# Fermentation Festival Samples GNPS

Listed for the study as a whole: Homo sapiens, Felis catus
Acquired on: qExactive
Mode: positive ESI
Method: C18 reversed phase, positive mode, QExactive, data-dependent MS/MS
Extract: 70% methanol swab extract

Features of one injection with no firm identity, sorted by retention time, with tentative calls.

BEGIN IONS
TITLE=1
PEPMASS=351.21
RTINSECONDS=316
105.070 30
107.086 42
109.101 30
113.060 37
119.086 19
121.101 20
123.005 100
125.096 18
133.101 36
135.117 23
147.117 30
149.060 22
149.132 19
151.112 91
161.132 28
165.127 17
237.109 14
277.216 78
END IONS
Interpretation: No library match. No confident formula. Low-mass fragments fit 161.132 C12H17+, 149.132 C11H17+, 147.117 C11H15+, 135.117 C10H15+, 133.101 C10H13+, 125.096 C8H13O+, 121.101 C9H13+, 119.086 C9H11+, 113.060 C6H9O2+, 109.101 C8H13+, 107.086 C8H11+, 105.070 C8H9+.

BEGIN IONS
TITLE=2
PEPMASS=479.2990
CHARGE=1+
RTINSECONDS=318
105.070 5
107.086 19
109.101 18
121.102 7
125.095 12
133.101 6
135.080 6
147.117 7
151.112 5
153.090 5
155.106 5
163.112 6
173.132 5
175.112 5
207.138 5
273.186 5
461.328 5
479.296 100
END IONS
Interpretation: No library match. No confident formula. Low-mass fragments fit 173.132 C13H17+, 163.112 C11H15O+, 151.112 C10H15O+, 147.117 C11H15+, 133.101 C10H13+, 121.102 C9H13+, 109.101 C8H13+, 107.086 C8H11+, 105.070 C8H9+.

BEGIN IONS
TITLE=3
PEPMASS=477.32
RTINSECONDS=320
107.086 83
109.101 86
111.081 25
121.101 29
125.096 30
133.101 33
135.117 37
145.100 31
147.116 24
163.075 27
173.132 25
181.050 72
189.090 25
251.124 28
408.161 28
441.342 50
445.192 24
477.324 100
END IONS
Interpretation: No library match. No confident formula. Low-mass fragments fit 173.132 C13H17+, 147.116 C11H15+, 145.100 C11H13+, 135.117 C10H15+, 133.101 C10H13+, 121.101 C9H13+, 111.081 C7H11O+, 109.101 C8H13+, 107.086 C8H11+.

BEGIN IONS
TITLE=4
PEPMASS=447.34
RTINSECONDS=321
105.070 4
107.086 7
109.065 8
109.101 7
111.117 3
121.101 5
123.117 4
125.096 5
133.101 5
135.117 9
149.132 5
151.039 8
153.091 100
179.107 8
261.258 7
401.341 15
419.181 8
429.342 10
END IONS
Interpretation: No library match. No confident formula. Low-mass fragments fit 149.132 C11H17+, 135.117 C10H15+, 133.101 C10H13+, 121.101 C9H13+, 109.101 C8H13+, 109.065 C7H9O+, 107.086 C8H11+.

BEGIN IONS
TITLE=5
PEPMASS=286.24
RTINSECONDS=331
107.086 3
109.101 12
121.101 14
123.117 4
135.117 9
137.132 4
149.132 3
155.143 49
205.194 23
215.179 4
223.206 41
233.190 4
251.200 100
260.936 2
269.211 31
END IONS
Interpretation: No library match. No confident formula.

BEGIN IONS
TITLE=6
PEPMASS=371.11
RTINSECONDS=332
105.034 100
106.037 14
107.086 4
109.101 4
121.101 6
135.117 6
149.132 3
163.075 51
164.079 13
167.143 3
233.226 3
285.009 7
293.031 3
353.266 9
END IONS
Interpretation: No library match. No confident formula. Low-mass fragments fit 135.117 C10H15+, 121.101 C9H13+.

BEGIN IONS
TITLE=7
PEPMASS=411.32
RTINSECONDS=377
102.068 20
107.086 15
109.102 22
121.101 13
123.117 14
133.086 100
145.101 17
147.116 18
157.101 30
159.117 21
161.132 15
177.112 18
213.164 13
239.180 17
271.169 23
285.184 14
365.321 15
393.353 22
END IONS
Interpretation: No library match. No confident formula. Low-mass fragments fit 161.132 C12H17+, 159.117 C12H15+, 157.101 C12H13+, 147.116 C11H15+, 145.101 C11H13+, 133.086 C6H13O3+, 123.117 C9H15+, 121.101 C9H13+, 109.102 C8H13+, 107.086 C8H11+. Commonly read as 133.086 (polyethylene glycol unit), though other structures fit.

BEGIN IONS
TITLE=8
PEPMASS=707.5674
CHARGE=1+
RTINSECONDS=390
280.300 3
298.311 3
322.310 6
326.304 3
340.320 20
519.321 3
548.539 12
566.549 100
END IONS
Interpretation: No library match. No confident formula.

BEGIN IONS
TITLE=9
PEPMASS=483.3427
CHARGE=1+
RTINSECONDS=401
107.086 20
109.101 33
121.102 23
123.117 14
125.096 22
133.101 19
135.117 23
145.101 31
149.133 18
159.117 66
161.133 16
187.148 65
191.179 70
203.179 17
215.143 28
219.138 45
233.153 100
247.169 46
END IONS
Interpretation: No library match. No confident formula. Low-mass fragments fit 161.133 C12H17+, 159.117 C12H15+, 149.133 C11H17+, 145.101 C11H13+, 135.117 C10H15+, 133.101 C10H13+, 125.096 C8H13O+, 123.117 C9H15+, 121.102 C9H13+, 109.101 C8H13+, 107.086 C8H11+.

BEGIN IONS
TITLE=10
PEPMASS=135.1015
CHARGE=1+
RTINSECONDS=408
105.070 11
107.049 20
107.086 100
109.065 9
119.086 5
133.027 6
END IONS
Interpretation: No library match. No confident formula.

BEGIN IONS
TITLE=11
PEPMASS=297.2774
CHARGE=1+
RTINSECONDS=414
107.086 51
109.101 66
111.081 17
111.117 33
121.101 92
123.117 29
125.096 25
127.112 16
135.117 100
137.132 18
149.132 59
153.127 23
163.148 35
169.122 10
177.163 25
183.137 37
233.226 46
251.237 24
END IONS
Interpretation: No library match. No confident formula. Low-mass fragments fit 169.122 C10H17O2+, 137.132 C10H17+, 127.112 C8H15O+, 123.117 C9H15+, 111.117 C8H15+, 111.081 C7H11O+, 109.101 C8H13+.

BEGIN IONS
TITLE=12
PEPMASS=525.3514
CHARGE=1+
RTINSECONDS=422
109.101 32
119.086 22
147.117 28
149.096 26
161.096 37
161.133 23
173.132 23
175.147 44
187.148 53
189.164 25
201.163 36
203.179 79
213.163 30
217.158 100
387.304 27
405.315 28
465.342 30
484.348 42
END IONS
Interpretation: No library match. No confident formula. Low-mass fragments fit 173.132 C13H17+, 161.133 C12H17+, 149.096 C10H13O+, 147.117 C11H15+, 119.086 C9H11+, 109.101 C8H13+.

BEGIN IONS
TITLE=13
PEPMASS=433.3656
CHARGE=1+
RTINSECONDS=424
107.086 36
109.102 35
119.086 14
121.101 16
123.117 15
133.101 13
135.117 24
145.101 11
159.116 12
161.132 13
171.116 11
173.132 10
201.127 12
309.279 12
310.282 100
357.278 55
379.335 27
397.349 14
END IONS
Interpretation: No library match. No confident formula. Low-mass fragments fit 173.132 C13H17+, 171.116 C13H15+, 161.132 C12H17+, 159.116 C12H15+, 145.101 C11H13+, 135.117 C10H15+, 133.101 C10H13+, 123.117 C9H15+, 121.101 C9H13+, 119.086 C9H11+, 109.102 C8H13+, 107.086 C8H11+.

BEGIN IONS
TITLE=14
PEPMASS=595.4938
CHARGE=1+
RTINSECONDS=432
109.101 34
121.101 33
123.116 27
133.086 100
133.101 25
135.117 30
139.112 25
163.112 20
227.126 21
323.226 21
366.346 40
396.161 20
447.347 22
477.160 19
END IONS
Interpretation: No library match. No confident formula. Low-mass fragments fit 135.117 C10H15+, 133.101 C10H13+, 123.116 C9H15+, 121.101 C9H13+, 109.101 C8H13+.

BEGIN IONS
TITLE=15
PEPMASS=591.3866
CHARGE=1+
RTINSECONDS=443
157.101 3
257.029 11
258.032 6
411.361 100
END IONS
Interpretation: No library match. No confident formula.

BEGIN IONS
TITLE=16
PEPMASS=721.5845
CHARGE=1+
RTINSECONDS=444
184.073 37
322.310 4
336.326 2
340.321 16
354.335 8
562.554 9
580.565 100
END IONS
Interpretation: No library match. No confident formula.

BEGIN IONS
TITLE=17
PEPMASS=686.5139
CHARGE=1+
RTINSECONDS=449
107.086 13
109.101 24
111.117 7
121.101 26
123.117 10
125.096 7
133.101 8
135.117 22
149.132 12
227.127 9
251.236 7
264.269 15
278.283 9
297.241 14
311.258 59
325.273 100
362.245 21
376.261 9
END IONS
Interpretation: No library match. No confident formula. Low-mass fragments fit 149.132 C11H17+, 135.117 C10H15+, 133.101 C10H13+, 125.096 C8H13O+, 123.117 C9H15+, 121.101 C9H13+, 111.117 C8H15+, 109.101 C8H13+, 107.086 C8H11+.

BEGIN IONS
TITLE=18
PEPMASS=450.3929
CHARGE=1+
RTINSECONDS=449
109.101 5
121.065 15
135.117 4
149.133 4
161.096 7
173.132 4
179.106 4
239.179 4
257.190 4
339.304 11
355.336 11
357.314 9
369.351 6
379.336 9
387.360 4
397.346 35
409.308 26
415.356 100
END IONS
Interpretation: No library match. No confident formula. Low-mass fragments fit 121.065 C8H9O+.

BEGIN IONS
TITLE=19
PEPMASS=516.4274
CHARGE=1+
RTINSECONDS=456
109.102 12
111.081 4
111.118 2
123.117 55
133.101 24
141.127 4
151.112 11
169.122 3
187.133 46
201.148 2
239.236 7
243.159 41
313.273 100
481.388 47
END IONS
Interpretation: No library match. No confident formula. Low-mass fragments fit 133.101 C10H13+, 123.117 C9H15+, 109.102 C8H13+.

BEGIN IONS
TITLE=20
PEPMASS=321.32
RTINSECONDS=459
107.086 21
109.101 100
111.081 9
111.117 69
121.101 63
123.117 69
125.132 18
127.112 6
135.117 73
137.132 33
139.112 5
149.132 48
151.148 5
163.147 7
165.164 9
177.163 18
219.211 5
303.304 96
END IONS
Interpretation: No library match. No confident formula. Low-mass fragments fit 121.101 C9H13+, 111.117 C8H15+, 111.081 C7H11O+, 109.101 C8H13+, 107.086 C8H11+.

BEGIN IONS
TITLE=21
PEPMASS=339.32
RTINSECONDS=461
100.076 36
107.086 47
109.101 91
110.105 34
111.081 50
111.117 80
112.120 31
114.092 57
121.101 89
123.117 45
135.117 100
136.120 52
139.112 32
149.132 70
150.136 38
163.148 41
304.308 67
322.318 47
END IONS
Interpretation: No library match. No confident formula. Low-mass fragments fit 139.112 C9H15O+, 135.117 C10H15+, 123.117 C9H15+, 121.101 C9H13+, 114.092 C6H12NO+, 111.117 C8H15+, 111.081 C7H11O+, 109.101 C8H13+, 107.086 C8H11+, 100.076 C5H10NO+.

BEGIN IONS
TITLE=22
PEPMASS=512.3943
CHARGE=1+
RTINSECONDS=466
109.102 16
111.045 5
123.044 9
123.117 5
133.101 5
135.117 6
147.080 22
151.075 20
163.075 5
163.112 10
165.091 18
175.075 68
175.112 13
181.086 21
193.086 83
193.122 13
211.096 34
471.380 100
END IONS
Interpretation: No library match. No confident formula. Low-mass fragments fit 135.117 C10H15+, 133.101 C10H13+, 123.044 C7H7O2+, 111.045 C6H7O2+, 109.102 C8H13+.

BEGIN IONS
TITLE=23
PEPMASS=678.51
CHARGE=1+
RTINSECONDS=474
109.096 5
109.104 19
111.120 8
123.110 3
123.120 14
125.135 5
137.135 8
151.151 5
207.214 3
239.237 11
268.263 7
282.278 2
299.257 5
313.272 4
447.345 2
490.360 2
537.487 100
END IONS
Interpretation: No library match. No confident formula.

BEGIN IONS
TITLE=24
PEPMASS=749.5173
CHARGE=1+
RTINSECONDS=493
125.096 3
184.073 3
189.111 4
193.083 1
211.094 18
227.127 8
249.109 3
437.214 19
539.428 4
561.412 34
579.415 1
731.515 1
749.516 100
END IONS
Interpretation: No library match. No confident formula.

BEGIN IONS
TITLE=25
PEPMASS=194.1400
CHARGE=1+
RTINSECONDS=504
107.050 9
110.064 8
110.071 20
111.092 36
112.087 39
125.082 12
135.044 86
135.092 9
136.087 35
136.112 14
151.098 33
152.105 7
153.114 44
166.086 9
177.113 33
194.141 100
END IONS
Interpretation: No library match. No confident formula. Low-mass fragments fit 136.112 C9H14N+, 136.087 C7H10N3+, 135.092 C8H11N2+, 111.092 C6H11N2+.
